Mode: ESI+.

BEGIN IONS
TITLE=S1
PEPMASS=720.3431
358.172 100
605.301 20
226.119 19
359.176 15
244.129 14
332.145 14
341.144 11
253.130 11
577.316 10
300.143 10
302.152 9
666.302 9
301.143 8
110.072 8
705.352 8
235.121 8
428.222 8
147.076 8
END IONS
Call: Candidate ion formulas, none certain: C33H54NO16+, score 0.26. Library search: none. Retention 2.8 min.

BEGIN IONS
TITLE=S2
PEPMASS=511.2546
227.116 100 C14H15N2O+
255.112 90 C15H15N2O2+
130.064 58 C9H8N+
228.117 30
256.146 21
283.103 21 C11H15N4O5+
257.110 20 C11H17N2O5+
255.173 14 C18H23O+
198.074 14 C9H12NO4+
392.696 14
254.126 12 C15H16N3O+
118.089 12
187.131 12
265.125 12
101.060 12 C5H9O2+
136.077 12 C8H10NO+
158.019 12 C4H4N3O4+
241.859 12
END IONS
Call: Ion C27H35N4O6+, likely [M+H]+ of C27H34N4O6; structure open. A better scan would help confirm this. Retention 4.7 min.

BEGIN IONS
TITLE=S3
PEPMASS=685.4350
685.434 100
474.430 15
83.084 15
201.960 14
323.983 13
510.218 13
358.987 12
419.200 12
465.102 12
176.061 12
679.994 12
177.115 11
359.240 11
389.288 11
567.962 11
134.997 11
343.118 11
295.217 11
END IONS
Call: Ion formula C42H63NaO4P+; adduct and structure open. This ion alone may not settle the call. Retention 8.0 min.

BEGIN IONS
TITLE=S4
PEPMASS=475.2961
251.045 100 C12H12O4P+
307.108 59 C16H20O4P+
363.171 50 C20H28O4P+
252.047 15
185.078 9
147.114 7
177.078 7
381.194 7
231.084 6
413.258 6
139.072 6
365.172 6
302.126 6
308.114 6
325.150 6
175.018 6
363.331 5
473.298 5
END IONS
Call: Ion C28H44O4P+, likely [M+H]+ of C28H43O4P; structure open. A better scan would help confirm this. Retention 8.4 min.
Ranked candidates for C28H43O4P [M+H]+: bis(4-tert-butylphenyl) 2-ethylhexyl phosphate, CCCCC(CC)COP(=O)(Oc1ccc(C(C)(C)C)cc1)Oc1ccc(C(C)(C)C)cc1: 17%; CC(C)(C)CC(C)(C)c1ccc(OP(=O)(O)Oc2ccc(C(C)(C)CC(C)(C)C)cc2)cc1: 15%; bis(2,4-ditert-butylphenyl) hydrogen phosphate, CC(C)(C)c1ccc(OP(=O)(O)Oc2ccc(C(C)(C)C)cc2C(C)(C)C)c(C(C)(C)C)c1: 4%; 2-hexyldecyl diphenyl phosphate, CCCCCCCCC(CCCCCC)COP(=O)(Oc1ccccc1)Oc1ccccc1: 4%; none of these: 60%

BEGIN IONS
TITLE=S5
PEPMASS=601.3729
267.122 100 C14H19O5+
323.186 88 C18H27O5+
163.111 42 C11H15O+
415.174 26 C23H27O7+
472.238 23
471.235 20 C27H35O7+
149.061 18
268.126 18
324.188 18
416.173 16
285.143 15
115.074 15 C6H11O2+
206.980 13
183.136 13 C11H19O2+
161.079 13 C7H13O4+
219.182 13
475.466 12
583.348 12
END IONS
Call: Ion C35H53O8+, likely [M+H]+ of C35H52O8; structure open. Class: Benzene and substituted derivatives. A better scan would help confirm this. Retention 8.6 min.

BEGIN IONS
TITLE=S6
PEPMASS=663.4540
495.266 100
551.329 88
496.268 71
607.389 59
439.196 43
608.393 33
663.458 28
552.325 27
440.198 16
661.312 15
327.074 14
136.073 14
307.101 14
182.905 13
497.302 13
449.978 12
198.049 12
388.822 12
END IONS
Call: [M+H]+ of C42H63O4P; best candidate, uncertain: Tris(2,4-di-tert-butylphenyl)phosphate, CC(C)(C)c1ccc(OP(=O)(Oc2ccc(C(C)(C)C)cc2C(C)(C)C)Oc2ccc(C(C)(C)C)cc2C(C)(C)C)c(C(C)(C)C)c1. Retention 8.7 min.

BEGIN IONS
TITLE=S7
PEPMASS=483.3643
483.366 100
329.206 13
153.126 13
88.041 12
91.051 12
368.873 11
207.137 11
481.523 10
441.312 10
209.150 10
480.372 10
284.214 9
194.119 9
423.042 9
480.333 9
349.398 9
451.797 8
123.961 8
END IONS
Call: Tentative composition C26H52NaO6+. This ion alone may not settle the call. Retention 9.7 min.

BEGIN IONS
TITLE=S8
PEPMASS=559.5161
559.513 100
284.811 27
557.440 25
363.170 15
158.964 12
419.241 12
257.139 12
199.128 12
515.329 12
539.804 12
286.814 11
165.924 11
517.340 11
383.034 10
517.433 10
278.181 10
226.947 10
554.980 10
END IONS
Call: Tentative composition C34H68N2NaO2+. This ion alone may not settle the call. Some main peaks are unassigned, so the spectrum may be mixed. Retention 10.5 min.

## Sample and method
Species named by the depositors: Homo sapiens
Mass spectrometer: maXis
Preparation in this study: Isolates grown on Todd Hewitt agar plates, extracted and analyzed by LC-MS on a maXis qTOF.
Medium: Todd Hewitt agar
Material: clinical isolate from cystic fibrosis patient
Title: CF Strains Todd Hewitt Agar
